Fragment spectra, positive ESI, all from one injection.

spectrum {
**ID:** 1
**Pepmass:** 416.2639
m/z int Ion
55.0187 14 C3H3O+
55.0551 13 C4H7+
67.0550 15 C5H7+
69.0706 8 C5H9+
79.0548 11 C6H7+
81.0705 20 C6H9+
83.0861 16 C6H11+
91.0547 14 C7H7+
93.0704 15 C7H9+
95.0859 14 C7H11+
105.0702 13 C8H9+
107.0858 10 C8H11+
111.0807 23 C7H11O+
119.0858 15 C9H11+
133.1011 10 C10H13+
165.1275 19 C11H17O+
277.2159 91 C18H29O2+
295.2265 100 C18H31O3+
}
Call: Best ion formula, uncertain: C21H38NO7+. (p = 0.51). Energy setting: 27.5.

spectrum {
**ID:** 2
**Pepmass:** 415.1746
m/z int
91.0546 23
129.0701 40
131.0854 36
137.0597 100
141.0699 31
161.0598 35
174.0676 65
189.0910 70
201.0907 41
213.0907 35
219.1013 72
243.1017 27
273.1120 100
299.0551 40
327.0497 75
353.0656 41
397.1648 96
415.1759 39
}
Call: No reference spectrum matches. No formula scored well. Precursor loses H2O to 397.1648. Low-mass fragments fit 141.0699 C11H9+, 131.0854 C10H11+, 129.0701 C10H9+, 91.0546 C7H7+. Possible markers: 91.0546 (benzyl or tropylium). Energy setting: 27.5.

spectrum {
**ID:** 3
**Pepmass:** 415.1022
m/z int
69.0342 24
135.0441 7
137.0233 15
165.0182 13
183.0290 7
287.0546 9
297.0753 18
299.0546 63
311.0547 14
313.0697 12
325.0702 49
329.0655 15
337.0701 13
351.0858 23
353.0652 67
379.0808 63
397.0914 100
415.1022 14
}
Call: Ion C21H19O9+, likely [M+H]+ of C21H18O9; structure open. Energy setting: 27.5.

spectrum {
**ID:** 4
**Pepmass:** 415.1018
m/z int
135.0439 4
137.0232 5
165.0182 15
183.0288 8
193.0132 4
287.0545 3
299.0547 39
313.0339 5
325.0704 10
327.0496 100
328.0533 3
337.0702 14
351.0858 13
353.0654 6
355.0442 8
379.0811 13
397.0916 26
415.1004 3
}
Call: Ion C21H19O9+, likely [M+H]+ of C21H18O9; structure open. Energy setting: 27.5.

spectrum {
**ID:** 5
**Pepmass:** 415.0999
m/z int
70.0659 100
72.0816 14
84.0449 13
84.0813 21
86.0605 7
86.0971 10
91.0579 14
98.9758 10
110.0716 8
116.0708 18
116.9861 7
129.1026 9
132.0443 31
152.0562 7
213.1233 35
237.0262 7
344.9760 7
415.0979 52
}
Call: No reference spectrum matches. No formula scored well. Low-mass fragments fit 132.0443 C8H6NO+, 129.1026 C6H13N2O+, 116.0708 C5H10NO2+, 110.0716 C5H8N3+, 86.0971 C5H12N+, 86.0605 C4H8NO+, 84.0813 C5H10N+, 84.0449 C4H6NO+. Possible markers: 84.0813 (lysine or pipecolate immonium). Energy setting: 27.5.

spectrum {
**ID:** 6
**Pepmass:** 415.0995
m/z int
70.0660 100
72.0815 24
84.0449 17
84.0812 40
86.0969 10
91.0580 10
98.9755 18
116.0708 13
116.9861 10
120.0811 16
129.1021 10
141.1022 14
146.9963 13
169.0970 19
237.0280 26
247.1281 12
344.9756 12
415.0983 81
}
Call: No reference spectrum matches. No formula scored well. Low-mass fragments fit 141.1022 C7H13N2O+, 129.1021 C6H13N2O+, 120.0811 C8H10N+, 116.0708 C5H10NO2+, 86.0969 C5H12N+, 84.0812 C5H10N+, 84.0449 C4H6NO+. Possible markers: 120.0811 (phenylalanine immonium), 84.0812 (lysine or pipecolate immonium), 84.0449 (glutamate or glutamine fragment). Energy setting: 27.5.

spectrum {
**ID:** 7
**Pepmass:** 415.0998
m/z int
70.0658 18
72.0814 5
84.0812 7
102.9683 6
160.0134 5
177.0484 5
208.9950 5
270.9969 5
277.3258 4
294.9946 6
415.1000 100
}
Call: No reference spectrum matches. No formula scored well. Low-mass fragments fit 84.0812 C5H10N+, 72.0814 C4H10N+. Possible markers: 84.0812 (lysine or pipecolate immonium). Energy setting: 27.5.

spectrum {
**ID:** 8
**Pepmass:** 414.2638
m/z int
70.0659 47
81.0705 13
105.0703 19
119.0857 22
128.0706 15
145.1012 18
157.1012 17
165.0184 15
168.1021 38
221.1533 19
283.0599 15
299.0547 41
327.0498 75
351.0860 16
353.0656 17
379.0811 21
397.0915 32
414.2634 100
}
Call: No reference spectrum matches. No formula scored well. Low-mass fragments fit 157.1012 C12H13+, 145.1012 C11H13+, 128.0706 C6H10NO2+, 119.0857 C9H11+, 105.0703 C8H9+. Energy setting: 27.5.

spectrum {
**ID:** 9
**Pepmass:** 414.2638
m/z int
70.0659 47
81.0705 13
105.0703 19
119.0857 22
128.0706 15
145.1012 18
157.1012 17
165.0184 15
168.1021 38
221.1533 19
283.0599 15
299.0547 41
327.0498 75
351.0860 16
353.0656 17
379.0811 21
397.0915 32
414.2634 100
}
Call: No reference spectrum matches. No formula scored well. Low-mass fragments fit 157.1012 C12H13+, 145.1012 C11H13+, 128.0706 C6H10NO2+, 119.0857 C9H11+, 105.0703 C8H9+. Energy setting: 27.5.

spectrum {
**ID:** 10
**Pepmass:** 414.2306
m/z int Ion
55.0551 13 C4H7+
67.0550 32 C5H7+
69.0706 11 C5H9+
79.0548 21 C6H7+
81.0705 29 C6H9+
91.0547 27 C7H7+
93.0704 19 C7H9+
95.0860 19 C7H11+
105.0702 34 C8H9+
107.0858 12 C8H11+
109.1014 14 C8H13+
117.0701 9 C9H9+
119.0858 26 C9H11+
122.0272 29 C3H8NO2S+
131.0856 11 C10H11+
133.1011 21 C10H13+
147.1167 17 C11H15+
275.2004 100 C18H27O2+
}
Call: Ion C21H36NO5S+, likely [M+H]+ of C21H35NO5S; structure open. (p = 0.71). Energy setting: 27.5.

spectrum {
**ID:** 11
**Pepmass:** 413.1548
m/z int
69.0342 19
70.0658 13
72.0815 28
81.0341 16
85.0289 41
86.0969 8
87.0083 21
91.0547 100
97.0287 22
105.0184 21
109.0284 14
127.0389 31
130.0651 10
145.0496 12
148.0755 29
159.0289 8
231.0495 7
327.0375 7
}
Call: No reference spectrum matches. Formula candidates: C18H25N2O9+ 0.74. Top candidate: [M+H]+ of C18H24N2O9. If C18H25N2O9+: assigned ions: 231.0495 C9H11O7+, 159.0289 C6H7O5+, 148.0755 C9H10NO+, 145.0496 C6H9O4+, 130.0651 C9H8N+, 127.0389 C6H7O3+, 109.0284 C6H5O2+, 105.0184 C3H5O4+, 97.0287 C5H5O2+, 91.0547 C7H7+, 87.0083 C3H3O3+, 86.0969 C5H12N+, 85.0289 C4H5O2+, 81.0341 C5H5O+, 72.0815 C4H10N+, 70.0658 C4H8N+, 69.0342 C4H5O+. Energy setting: 27.5.

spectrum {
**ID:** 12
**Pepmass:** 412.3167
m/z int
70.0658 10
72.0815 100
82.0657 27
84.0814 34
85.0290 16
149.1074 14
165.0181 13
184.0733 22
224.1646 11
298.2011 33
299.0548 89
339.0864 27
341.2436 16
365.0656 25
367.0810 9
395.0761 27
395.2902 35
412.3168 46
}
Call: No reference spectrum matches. No formula scored well. Precursor loses NH3 to 395.2902. Low-mass fragments fit 165.0181 C8H5O4+, 149.1074 C9H13N2+, 85.0290 C4H5O2+, 84.0814 C5H10N+, 82.0657 C5H8N+. Possible markers: 84.0814 (lysine or pipecolate immonium). Energy setting: 27.5.

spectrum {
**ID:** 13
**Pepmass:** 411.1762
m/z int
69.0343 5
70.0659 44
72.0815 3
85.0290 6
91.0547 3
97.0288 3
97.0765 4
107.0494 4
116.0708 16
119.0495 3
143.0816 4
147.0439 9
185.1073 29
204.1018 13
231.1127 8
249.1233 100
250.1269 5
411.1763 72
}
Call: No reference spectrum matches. No formula scored well. Precursor loses C6H10O5 to 249.1233. Low-mass fragments fit 116.0708 C5H10NO2+, 85.0290 C4H5O2+. Energy setting: 27.5.

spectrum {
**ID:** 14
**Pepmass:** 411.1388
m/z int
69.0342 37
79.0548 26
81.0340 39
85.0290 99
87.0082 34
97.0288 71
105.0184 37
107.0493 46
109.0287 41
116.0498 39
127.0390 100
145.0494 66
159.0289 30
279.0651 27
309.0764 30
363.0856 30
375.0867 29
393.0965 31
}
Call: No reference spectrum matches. Formula candidates: C18H23N2O9+ 0.13. Low-mass fragments fit 159.0289 C6H7O5+, 127.0390 C6H7O3+, 116.0498 C8H6N+, 109.0287 C6H5O2+, 107.0493 C7H7O+, 105.0184 C3H5O4+, 97.0288 C5H5O2+, 87.0082 C3H3O3+, 85.0290 C4H5O2+, 81.0340 C5H5O+, 79.0548 C6H7+. Energy setting: 27.5.

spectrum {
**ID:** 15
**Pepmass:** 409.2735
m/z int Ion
67.0551 22 C5H7+
79.0549 25 C6H7+
81.0705 45 C6H9+
91.0547 44 C7H7+
93.0704 49 C7H9+
95.0496 52 C6H7O+
95.0859 37 C7H11+
105.0702 100 C8H9+
107.0858 25 C8H11+
119.0858 78 C9H11+
131.0856 28 C10H11+
145.1013 44 C11H13+
147.1168 40 C11H15+
151.0754 29 C9H11O2+
165.0911 44 C10H13O2+
175.1122 23 C12H15O+
221.1534 74 C14H21O2+
409.2734 50 C27H37O3+ (precursor)
}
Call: Ion C27H37O3+, likely [M+H]+ of C27H36O3; structure open. (p = 0.81). Energy setting: 27.5.
Candidates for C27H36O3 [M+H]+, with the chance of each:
- Apo-10'-violaxanthal, CC(C=CC=O)=CC=CC=C(C)C=CC=C(C)C=CC12OC1(C)CC(O)CC2(C)C: 0.23
- CC(C=CC=O)=CC=CC=C(C)C=CC=C(C)C1C=C2C(C)(C)CC(O)CC2(C)O1 (in silico): 0.05
- CC(=O)CCCC(C)(C)C(=O)C=CC(C)=CC=CC(C)=CC=CC=C(C)C=CC=O: 0.03
- not listed: 0.69

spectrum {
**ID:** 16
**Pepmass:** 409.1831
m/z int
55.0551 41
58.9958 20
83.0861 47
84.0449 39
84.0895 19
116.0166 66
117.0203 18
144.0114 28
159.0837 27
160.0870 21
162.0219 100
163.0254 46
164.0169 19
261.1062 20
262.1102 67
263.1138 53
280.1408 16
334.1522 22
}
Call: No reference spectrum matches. No formula scored well. Precursor loses C2H5NO2 to 334.1522, C5H7NO3 to 280.1408. Low-mass fragments fit 160.0870 C9H10N3+, 84.0449 C4H6NO+, 83.0861 C6H11+. Possible markers: 84.0449 (glutamate or glutamine fragment). Energy setting: 27.5.

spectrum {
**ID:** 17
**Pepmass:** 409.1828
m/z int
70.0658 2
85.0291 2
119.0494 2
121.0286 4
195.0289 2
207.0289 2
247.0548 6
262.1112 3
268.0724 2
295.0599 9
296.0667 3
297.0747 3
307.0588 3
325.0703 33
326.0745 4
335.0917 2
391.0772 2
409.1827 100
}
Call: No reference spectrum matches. No formula scored well. Energy setting: 27.5.

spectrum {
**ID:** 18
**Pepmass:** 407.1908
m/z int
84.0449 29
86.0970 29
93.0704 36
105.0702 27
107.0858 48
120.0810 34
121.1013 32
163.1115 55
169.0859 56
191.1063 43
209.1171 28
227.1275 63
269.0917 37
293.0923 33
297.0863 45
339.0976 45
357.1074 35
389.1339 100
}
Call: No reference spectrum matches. No formula scored well. Precursor loses C6H12O6 to 227.1275. Low-mass fragments fit 121.1013 C9H13+, 120.0810 C8H10N+, 107.0858 C8H11+, 105.0702 C8H9+, 93.0704 C7H9+, 86.0970 C5H12N+, 84.0449 C4H6NO+. Possible markers: 120.0810 (phenylalanine immonium), 86.0970 (leucine or isoleucine immonium), 84.0449 (glutamate or glutamine fragment). Energy setting: 27.5.

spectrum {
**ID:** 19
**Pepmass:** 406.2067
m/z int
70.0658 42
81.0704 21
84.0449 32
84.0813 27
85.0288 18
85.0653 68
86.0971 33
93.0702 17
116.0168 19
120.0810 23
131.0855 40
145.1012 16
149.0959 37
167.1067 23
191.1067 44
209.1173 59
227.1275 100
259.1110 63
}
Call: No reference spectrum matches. No formula scored well. Low-mass fragments fit 149.0959 C10H13O+, 145.1012 C11H13+, 131.0855 C10H11+, 120.0810 C8H10N+, 93.0702 C7H9+, 86.0971 C5H12N+, 85.0653 C5H9O+, 85.0288 C4H5O2+, 84.0813 C5H10N+, 84.0449 C4H6NO+, 81.0704 C6H9+. Possible markers: 120.0810 (phenylalanine immonium), 86.0971 (leucine or isoleucine immonium), 84.0813 (lysine or pipecolate immonium). Energy setting: 27.5.

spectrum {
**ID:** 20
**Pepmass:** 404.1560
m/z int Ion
91.0547 68 C7H7+
242.1034 100
243.1066 4
404.1551 6 C18H22N5O6+ (precursor)
}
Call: Ion C18H22N5O6+, likely [M+H]+ of C18H21N5O6; structure open. (p = 0.78). Energy setting: 27.5.

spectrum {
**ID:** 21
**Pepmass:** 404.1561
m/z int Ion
91.0547 71 C7H7+
242.1033 100
243.1067 5
404.1559 5 C18H22N5O6+ (precursor)
}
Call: Ion C18H22N5O6+, likely [M+H]+ of C18H21N5O6; structure open. (p = 0.78). Energy setting: 27.5.

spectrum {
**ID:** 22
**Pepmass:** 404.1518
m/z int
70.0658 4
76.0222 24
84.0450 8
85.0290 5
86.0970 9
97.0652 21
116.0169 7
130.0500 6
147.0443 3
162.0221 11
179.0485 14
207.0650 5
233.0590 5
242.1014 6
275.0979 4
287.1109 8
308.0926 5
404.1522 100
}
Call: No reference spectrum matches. No formula scored well. Low-mass fragments fit 130.0500 C5H8NO3+, 97.0652 C6H9O+, 86.0970 C5H12N+, 85.0290 C4H5O2+, 84.0450 C4H6NO+. Possible markers: 86.0970 (leucine or isoleucine immonium), 84.0450 (glutamate or glutamine fragment). Energy setting: 27.5.

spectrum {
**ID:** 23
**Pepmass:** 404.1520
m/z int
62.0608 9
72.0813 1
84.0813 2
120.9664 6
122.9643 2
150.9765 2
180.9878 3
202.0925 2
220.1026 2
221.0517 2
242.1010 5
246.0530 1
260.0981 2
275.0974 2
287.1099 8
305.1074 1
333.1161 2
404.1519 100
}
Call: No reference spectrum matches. No formula scored well. Precursor loses C6H10O5 to 242.1010. Low-mass fragments fit 84.0813 C5H10N+, 72.0813 C4H10N+. Possible markers: 84.0813 (lysine or pipecolate immonium). Energy setting: 27.5.

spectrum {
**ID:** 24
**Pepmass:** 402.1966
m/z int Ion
61.0292 8 C2H5O2+
69.0343 18 C4H5O+
70.0658 14
73.0291 5 C3H5O2+
81.0341 7 C5H5O+
84.0813 7
85.0290 100 C4H5O2+
86.0968 5
91.0393 6 C3H7O3+
97.0289 25 C5H5O2+
99.0443 5 C5H7O2+
109.0288 7 C6H5O2+
110.0605 6
127.0390 27 C6H7O3+
145.0495 52 C6H9O4+
153.0405 11 C4H9O6+
163.0600 17 C6H11O5+
271.0681 7
}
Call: Tentatively CCCOC1OC(CO)C(OC2OC(CO)C(O)C(O)C2O)C(O)C1O or a related isomer (C15H28O11, [M+NH4]+). Class: Organooxygen compounds. (p = 0.51). Energy setting: 27.5.
Candidates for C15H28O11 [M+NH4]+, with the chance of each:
- CCCOC1OC(CO)C(OC2OC(CO)C(O)C(O)C2O)C(O)C1O: 0.11
- CCCOC1OC(COC2OC(CO)C(O)C(O)C2O)C(O)C(O)C1O: 0.11
- not listed: 0.78

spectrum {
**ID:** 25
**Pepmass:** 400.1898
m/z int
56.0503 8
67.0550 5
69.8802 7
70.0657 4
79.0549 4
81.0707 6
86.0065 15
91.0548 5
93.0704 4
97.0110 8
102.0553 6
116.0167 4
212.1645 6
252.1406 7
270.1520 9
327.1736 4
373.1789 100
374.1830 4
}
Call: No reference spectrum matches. Formula candidates: C18H30N3O5S+ 0.42. Precursor loses HCN to 373.1789. Low-mass fragments fit 102.0553 C4H8NO2+. Energy setting: 27.5.

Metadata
Species named by the depositors: Passiflora edulis
Instrument: Q Exactive
Data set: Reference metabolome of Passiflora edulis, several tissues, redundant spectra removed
